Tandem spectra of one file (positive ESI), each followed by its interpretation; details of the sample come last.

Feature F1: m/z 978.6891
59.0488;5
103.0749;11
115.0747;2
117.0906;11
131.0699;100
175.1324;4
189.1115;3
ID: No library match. Formula: undetermined. Small ions: 131.0699 C6H11O3+, 117.0906 C6H13O2+, 103.0749 C5H11O2+, 59.0488 C3H7O+. Eluted at 1162 s.

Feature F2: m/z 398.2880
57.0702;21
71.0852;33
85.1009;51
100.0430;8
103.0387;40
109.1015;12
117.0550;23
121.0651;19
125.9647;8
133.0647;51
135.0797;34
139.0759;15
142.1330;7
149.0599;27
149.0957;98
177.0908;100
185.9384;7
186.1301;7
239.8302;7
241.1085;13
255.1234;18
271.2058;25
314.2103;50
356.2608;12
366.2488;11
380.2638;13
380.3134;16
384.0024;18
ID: Best ion formula, uncertain: C22H40NO5+. The call may need more than this one scan. (p = 0.60). Eluted at 1180 s.
Peak formulas, by exact mass: 57.0702 C4H9+; 71.0852 C5H11+; 85.1009 C6H13+; 103.0387 C4H7O3+; 109.1015 C8H13+; 117.0550 C5H9O3+; 121.0651 C8H9O+; 133.0647 C9H9O+; 135.0797 C9H11O+; 139.0759 C8H11O2+; 149.0599 C9H9O2+; 149.0957 C10H13O+; 177.0908 C11H13O2+; 271.2058 C19H27O+; 314.2103 C20H28NO2+ loss of C2H12O3

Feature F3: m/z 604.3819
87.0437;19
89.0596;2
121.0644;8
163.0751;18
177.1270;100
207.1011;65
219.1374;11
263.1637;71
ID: Likely Cc1cc(CCC(=O)OCCOCCOCCOC(=O)CCc2cc(C)c(O)c(C(C)(C)C)c2)cc(C(C)(C)C)c1O (C34H50O8, [M+NH4]+). (p = 0.84). Eluted at 1181 s.
Peak formulas, by exact mass: 87.0437 C4H7O2+; 121.0644 C8H9O+; 163.0751 C10H11O2+; 177.1270 C12H17O+; 207.1011 C12H15O3+; 219.1374 C14H19O2+; 263.1637 C16H23O3+
Candidates for C34H50O8 [M+NH4]+, with the chance of each: Cc1cc(CCC(=O)OCCOCCOCCOC(=O)CCc2cc(C)c(O)c(C(C)(C)C)c2)cc(C(C)(C)C)c1O (84%); other (16%)

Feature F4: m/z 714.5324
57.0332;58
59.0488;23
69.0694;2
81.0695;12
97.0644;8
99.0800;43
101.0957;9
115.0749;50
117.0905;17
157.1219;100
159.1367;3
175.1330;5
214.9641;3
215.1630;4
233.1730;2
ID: Best ion formula, uncertain: C36H76NO12+. (p = 0.57). Eluted at 1163 s.
Peak formulas, by exact mass: 57.0332 C3H5O+; 59.0488 C3H7O+; 81.0695 C6H9+; 97.0644 C6H9O+; 99.0800 C6H11O+; 101.0957 C6H13O+; 115.0749 C6H11O2+; 117.0905 C6H13O2+; 157.1219 C9H17O2+; 175.1330 C9H19O3+; 215.1630 C12H23O3+
Candidates for C36H72O12 [M+NH4]+, with the chance of each: C=CCOCC(C)OCC(C)OCC(C)OCC(C)OCC(C)OCC(C)OCC(C)OCC(C)OCC(C)OCC(C)OCC(C)O (in silico) (14%); other (86%)

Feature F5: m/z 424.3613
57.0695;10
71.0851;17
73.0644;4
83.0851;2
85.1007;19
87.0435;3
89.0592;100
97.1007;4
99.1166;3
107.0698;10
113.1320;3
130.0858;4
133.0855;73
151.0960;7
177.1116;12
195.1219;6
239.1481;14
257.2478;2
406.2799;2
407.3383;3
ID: Likely Laureth-5, CCCCCCCCCCCCOCCOCCOCCOCCOCCO or a close isomer (C22H46O6, [M+NH4]+). (p = 0.80). Eluted at 1174 s.
Peak formulas, by exact mass: 57.0695 C4H9+; 71.0851 C5H11+; 85.1007 C6H13+; 107.0698 C4H11O3+; 151.0960 C6H15O4+; 195.1219 C8H19O5+; 239.1481 C10H23O6+
Candidates for C22H46O6 [M+NH4]+, with the chance of each: Laureth-5, CCCCCCCCCCCCOCCOCCOCCOCCOCCO (80%); other (20%)

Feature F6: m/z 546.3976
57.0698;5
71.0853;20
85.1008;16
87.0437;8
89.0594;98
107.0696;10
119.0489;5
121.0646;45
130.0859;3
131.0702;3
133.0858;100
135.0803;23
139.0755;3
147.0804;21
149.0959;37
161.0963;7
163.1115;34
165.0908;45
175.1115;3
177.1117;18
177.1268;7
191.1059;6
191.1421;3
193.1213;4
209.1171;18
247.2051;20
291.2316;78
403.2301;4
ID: Tentatively CCCCCCCCCc1ccc(OCCOCCOCCOCCOCCOCCOCCO)cc1 or a related isomer (C29H52O8, [M+NH4]+). Class: Benzene and substituted derivatives. (p = 0.52). Eluted at 1157 s.
Peak formulas, by exact mass: 57.0698 C4H9+; 71.0853 C5H11+; 85.1008 C6H13+; 87.0437 C4H7O2+; 107.0696 C4H11O3+; 119.0489 C8H7O+; 121.0646 C8H9O+; 135.0803 C9H11O+; 147.0804 C10H11O+; 149.0959 C10H13O+; 161.0963 C11H13O+; 163.1115 C11H15O+; 165.0908 C10H13O2+; 177.1268 C12H17O+; 191.1059 C12H15O2+; 193.1213 C12H17O2+; 209.1171 C12H17O3+; 247.2051 C17H27O+; 291.2316 C19H31O2+
Candidates for C29H52O8 [M+NH4]+, with the chance of each: CCCCCCCCCc1ccc(OCCOCCOCCOCCOCCOCCOCCO)cc1 (21%); CCCCCCC(C)(C)c1ccc(OCCOCCOCCOCCOCCOCCOCCO)cc1 (18%); other (61%)

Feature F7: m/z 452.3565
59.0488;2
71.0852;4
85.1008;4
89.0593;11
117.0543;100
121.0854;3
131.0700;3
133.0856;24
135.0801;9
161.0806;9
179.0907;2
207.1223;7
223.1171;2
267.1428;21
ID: Tentatively CCCCCCCCCCCCOCCOCCOCCOCCOCC(=O)OC or a related isomer (C23H46O7, [M+NH4]+). (p = 0.61). Eluted at 1196 s.
Peak formulas, by exact mass: 89.0593 C4H9O2+; 117.0543 C5H9O3+; 133.0856 C6H13O3+; 135.0801 C9H11O+; 161.0806 C7H13O4+; 207.1223 C9H19O5+; 267.1428 C11H23O7+
Candidates for C23H46O7 [M+NH4]+, with the chance of each: CCCCCCCCCCCCOCCOCCOCCOCCOCC(=O)OC (61%); CCCCCCCCCCCCOCCOCCOCCOCCOCCC(=O)O (4%); other (35%)

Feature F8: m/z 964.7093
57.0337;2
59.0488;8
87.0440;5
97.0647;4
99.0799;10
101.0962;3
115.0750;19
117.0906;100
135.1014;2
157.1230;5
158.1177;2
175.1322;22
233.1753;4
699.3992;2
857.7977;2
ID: Likely CC(O)COC(C)COC(C)COC(C)COC(C)COC(C)COC(C)COC(C)COC(C)COC(C)COC(C)COC(C)COC(C)COC(C)COC(C)COC(C)CO (C48H98O17, [M+NH4]+). (p = 0.73). Eluted at 1172 s.
Peak formulas, by exact mass: 59.0488 C3H7O+; 87.0440 C4H7O2+; 97.0647 C6H9O+; 99.0799 C6H11O+; 115.0750 C6H11O2+; 117.0906 C6H13O2+; 175.1322 C9H19O3+
Candidates for C48H98O17 [M+NH4]+, with the chance of each: CC(O)COC(C)COC(C)COC(C)COC(C)COC(C)COC(C)COC(C)COC(C)COC(C)COC(C)COC(C)COC(C)COC(C)COC(C)COC(C)CO (73%); other (27%)

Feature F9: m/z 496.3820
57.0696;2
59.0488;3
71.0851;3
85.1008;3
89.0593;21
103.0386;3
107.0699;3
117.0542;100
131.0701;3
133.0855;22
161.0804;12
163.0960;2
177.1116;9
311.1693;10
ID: Likely CCCCCCCCCCCCOCCOCCOCCOCCOCCOCC(=O)OC or a close isomer (C25H50O8, [M+NH4]+). (p = 0.73). Eluted at 1192 s.
Peak formulas, by exact mass: 89.0593 C4H9O2+; 117.0542 C5H9O3+; 133.0855 C6H13O3+; 161.0804 C7H13O4+; 177.1116 C8H17O4+; 311.1693 C13H27O8+
Candidates for C25H50O8 [M+NH4]+, with the chance of each: CCCCCCCCCCCCOCCOCCOCCOCCOCCOCC(=O)OC (73%); other (27%)

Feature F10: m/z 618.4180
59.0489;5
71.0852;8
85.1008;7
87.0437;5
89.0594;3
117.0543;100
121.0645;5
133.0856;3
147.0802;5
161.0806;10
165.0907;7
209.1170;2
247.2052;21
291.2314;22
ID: Tentatively CCCCCCCCCc1ccc(OCCOCCOCCOCCOCCOCCOCCOCC(=O)OC)cc1 or a related isomer (C32H56O10, [M+NH4]+). (p = 0.53). Eluted at 1195 s.
Peak formulas, by exact mass: 59.0489 C3H7O+; 71.0852 C5H11+; 85.1008 C6H13+; 87.0437 C4H7O2+; 117.0543 C5H9O3+; 121.0645 C8H9O+; 147.0802 C10H11O+; 161.0806 C7H13O4+; 165.0907 C10H13O2+; 247.2052 C17H27O+; 291.2314 C19H31O2+
Candidates for C32H56O10 [M+NH4]+, with the chance of each: CCCCCCCCCc1ccc(OCCOCCOCCOCCOCCOCCOCCOCC(=O)OC)cc1 (35%); CCCCCCCCCc1ccc(OCCOCCOCCOCCOCCOCCOCCOCCC(=O)O)cc1 (7%); other (58%)

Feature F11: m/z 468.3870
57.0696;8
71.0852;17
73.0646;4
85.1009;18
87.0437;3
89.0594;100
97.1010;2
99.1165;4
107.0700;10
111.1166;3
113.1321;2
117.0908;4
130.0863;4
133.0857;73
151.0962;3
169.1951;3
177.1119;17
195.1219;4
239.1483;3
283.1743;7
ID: Tentatively Hexaethylene glycol monododecyl ether, CCCCCCCCCCCCOCCOCCOCCOCCOCCOCCO or a related isomer (C24H50O7, [M+NH4]+). Class: Organooxygen compounds. (p = 0.56). Eluted at 1173 s.
Peak formulas, by exact mass: 57.0696 C4H9+; 71.0852 C5H11+; 85.1009 C6H13+; 107.0700 C4H11O3+; 117.0908 C6H13O2+; 283.1743 C12H27O7+
Candidates for C24H50O7 [M+NH4]+, with the chance of each: Hexaethylene glycol monododecyl ether, CCCCCCCCCCCCOCCOCCOCCOCCOCCOCCO (56%); other (44%)

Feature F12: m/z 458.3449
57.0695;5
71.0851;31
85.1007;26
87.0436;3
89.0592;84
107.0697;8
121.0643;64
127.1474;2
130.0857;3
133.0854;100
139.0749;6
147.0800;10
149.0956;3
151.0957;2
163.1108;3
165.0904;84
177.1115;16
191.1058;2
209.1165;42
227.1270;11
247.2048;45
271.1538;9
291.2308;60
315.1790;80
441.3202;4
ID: Tentatively CCCCCCCCCc1ccc(OCCOCCOCCOCCOCCO)cc1 or a related isomer (C25H44O6, [M+NH4]+). Class: Benzene and substituted derivatives. (p = 0.51). Eluted at 1154 s.
Peak formulas, by exact mass: 57.0695 C4H9+; 71.0851 C5H11+; 85.1007 C6H13+; 107.0697 C4H11O3+; 121.0643 C8H9O+; 139.0749 C8H11O2+; 147.0800 C10H11O+; 165.0904 C10H13O2+; 209.1165 C12H17O3+; 227.1270 C12H19O4+; 247.2048 C17H27O+; 271.1538 C14H23O5+; 315.1790 C16H27O6+
Candidates for C25H44O6 [M+NH4]+, with the chance of each: CCCCCCC(C)(C)c1ccc(OCCOCCOCCOCCOCCO)cc1 (28%); CCCCCCCCCc1ccc(OCCOCCOCCOCCOCCO)cc1 (14%); other (58%)

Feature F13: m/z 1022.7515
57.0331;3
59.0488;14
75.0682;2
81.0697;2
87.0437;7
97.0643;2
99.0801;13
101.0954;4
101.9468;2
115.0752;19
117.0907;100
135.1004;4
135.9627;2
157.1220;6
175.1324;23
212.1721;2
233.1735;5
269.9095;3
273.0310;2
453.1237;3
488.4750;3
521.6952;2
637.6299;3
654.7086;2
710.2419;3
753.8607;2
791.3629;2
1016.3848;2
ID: Tentatively CC(O)COC(C)COC(C)COC(C)COC(C)COC(C)COC(C)COC(C)COC(C)COC(C)COC(C)COC(C)COC(C)COC(C)COC(C)COC(C)COC(C)CO (C51H104O18, [M+NH4]+). (p = 0.58). Eluted at 1194 s.
Peak formulas, by exact mass: 59.0488 C3H7O+; 87.0437 C4H7O2+; 99.0801 C6H11O+; 115.0752 C6H11O2+; 117.0907 C6H13O2+; 157.1220 C9H17O2+; 175.1324 C9H19O3+; 233.1735 C12H25O4+
Candidates for C51H104O18 [M+NH4]+, with the chance of each: CC(O)COC(C)COC(C)COC(C)COC(C)COC(C)COC(C)COC(C)COC(C)COC(C)COC(C)COC(C)COC(C)COC(C)COC(C)COC(C)COC(C)CO (58%); other (42%)

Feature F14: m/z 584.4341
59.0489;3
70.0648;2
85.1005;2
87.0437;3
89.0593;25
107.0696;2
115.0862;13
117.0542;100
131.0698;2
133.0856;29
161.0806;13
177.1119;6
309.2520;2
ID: Tentatively CCCCCCCCCCCCOCCOCCOCCOCCOCCOCCOCCOCC(=O)OC or a related isomer (C29H58O10, [M+NH4]+). (p = 0.61). Eluted at 1186 s.
Peak formulas, by exact mass: 89.0593 C4H9O2+; 117.0542 C5H9O3+; 133.0856 C6H13O3+; 161.0806 C7H13O4+; 177.1119 C8H17O4+
Candidates for C29H58O10 [M+NH4]+, with the chance of each: CCCCCCCCCCCCOCCOCCOCCOCCOCCOCCOCCOCC(=O)OC (61%); other (39%)

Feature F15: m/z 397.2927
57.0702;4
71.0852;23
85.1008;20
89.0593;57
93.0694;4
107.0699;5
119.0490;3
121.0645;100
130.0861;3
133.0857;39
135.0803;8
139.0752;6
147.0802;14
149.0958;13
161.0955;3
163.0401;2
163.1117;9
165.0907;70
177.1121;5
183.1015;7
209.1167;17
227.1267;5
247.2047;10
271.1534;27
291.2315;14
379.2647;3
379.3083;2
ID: Tentatively nonoxynol 4, CCCCCCCCCc1ccc(OCCOCCOCCOCCO)cc1 or a related isomer (C23H40O5, [M+H]+). (p = 0.51). Eluted at 1160 s.
Peak formulas, by exact mass: 71.0852 C5H11+; 85.1008 C6H13+; 93.0694 C7H9+; 107.0699 C4H11O3+; 121.0645 C8H9O+; 135.0803 C9H11O+; 139.0752 C8H11O2+; 147.0802 C10H11O+; 149.0958 C10H13O+; 163.1117 C11H15O+; 165.0907 C10H13O2+; 183.1015 C10H15O3+; 209.1167 C12H17O3+; 227.1267 C12H19O4+; 247.2047 C17H27O+; 271.1534 C14H23O5+; 291.2315 C19H31O2+
Candidates for C23H40O5 [M+H]+, with the chance of each: CCCCCCC(C)(C)c1ccc(OCCOCCOCCOCCO)cc1 (17%); nonoxynol 4, CCCCCCCCCc1ccc(OCCOCCOCCOCCO)cc1 (15%); other (68%)

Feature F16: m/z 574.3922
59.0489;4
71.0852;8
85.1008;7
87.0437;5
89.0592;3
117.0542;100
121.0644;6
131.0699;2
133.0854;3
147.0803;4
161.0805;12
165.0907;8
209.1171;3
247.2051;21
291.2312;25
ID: Tentatively CCCCCCCCCc1ccc(OCCOCCOCCOCCOCCOCCOCC(=O)OC)cc1 or a related isomer (C30H52O9, [M+NH4]+). (p = 0.53). Eluted at 1198 s.
Peak formulas, by exact mass: 59.0489 C3H7O+; 71.0852 C5H11+; 85.1008 C6H13+; 87.0437 C4H7O2+; 117.0542 C5H9O3+; 121.0644 C8H9O+; 161.0805 C7H13O4+; 165.0907 C10H13O2+; 247.2051 C17H27O+; 291.2312 C19H31O2+
Candidates for C30H52O9 [M+NH4]+, with the chance of each: CCCCCCCCCc1ccc(OCCOCCOCCOCCOCCOCCOCC(=O)OC)cc1 (41%); CCCCCCCCCc1ccc(OCCOCCOCCOCCOCCOCCOCCC(=O)O)cc1 (19%); other (40%)

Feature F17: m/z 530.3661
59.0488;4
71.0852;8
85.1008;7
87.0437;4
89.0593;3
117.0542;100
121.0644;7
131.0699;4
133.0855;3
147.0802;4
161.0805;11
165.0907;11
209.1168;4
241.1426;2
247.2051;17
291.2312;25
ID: Tentatively CCCCCCCCCc1ccc(OCCOCCOCCOCCOCCOCC(=O)OC)cc1 or a related isomer (C28H48O8, [M+NH4]+). (p = 0.52). Eluted at 1199 s.
Peak formulas, by exact mass: 71.0852 C5H11+; 85.1008 C6H13+; 87.0437 C4H7O2+; 117.0542 C5H9O3+; 121.0644 C8H9O+; 161.0805 C7H13O4+; 165.0907 C10H13O2+; 247.2051 C17H27O+; 291.2312 C19H31O2+
Candidates for C28H48O8 [M+NH4]+, with the chance of each: CCCCCCCCCc1ccc(OCCOCCOCCOCCOCCOCC(=O)OC)cc1 (27%); CCCCCCC(C)(C)c1ccc(OCCOCCOCCOCCOCCOCC(=O)OC)cc1 (in silico) (9%); other (64%)

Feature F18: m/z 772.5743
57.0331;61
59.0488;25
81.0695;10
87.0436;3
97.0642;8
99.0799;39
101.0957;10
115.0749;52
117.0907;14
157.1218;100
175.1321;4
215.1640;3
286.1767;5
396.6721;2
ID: Likely formula C39H78O13 ([M+NH4]+, ion C39H82NO13+). (p = 0.81). Eluted at 1187 s.
Peak formulas, by exact mass: 57.0331 C3H5O+; 59.0488 C3H7O+; 81.0695 C6H9+; 97.0642 C6H9O+; 99.0799 C6H11O+; 101.0957 C6H13O+; 115.0749 C6H11O2+; 117.0907 C6H13O2+; 157.1218 C9H17O2+; 175.1321 C9H19O3+
Candidates for C39H78O13 [M+NH4]+, with the chance of each: C=CCOCC(C)OCC(C)OCC(C)OCC(C)OCC(C)OCC(C)OCC(C)OCC(C)OCC(C)OCC(C)OCC(C)OCC(C)O (in silico) (13%); C=CCOC(C)COC(C)COC(C)COC(C)COC(C)COC(C)COC(C)COC(C)COC(C)COC(C)COC(C)COC(C)CO (in silico) (6%); other (81%)

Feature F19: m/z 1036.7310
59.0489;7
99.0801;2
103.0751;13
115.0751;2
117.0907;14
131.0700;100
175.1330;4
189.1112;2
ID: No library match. Formula: undetermined. Small ions: 131.0700 C6H11O3+, 117.0907 C6H13O2+, 103.0751 C5H11O2+, 59.0489 C3H7O+. Eluted at 1185 s.

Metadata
Source given for the study: environmental samples
MS platform: LTQ Orbitrap Elite
Preparation in this study: 1 L bulk water filtered (0.2 um), dissolved organic matter extracted by solid phase extraction on PPL (200 mg); LTQ Orbitrap Elite LC-MS.
Material: bulk seawater dissolved organic matter
Extract: solid phase extraction, PPL 200 mg
Title: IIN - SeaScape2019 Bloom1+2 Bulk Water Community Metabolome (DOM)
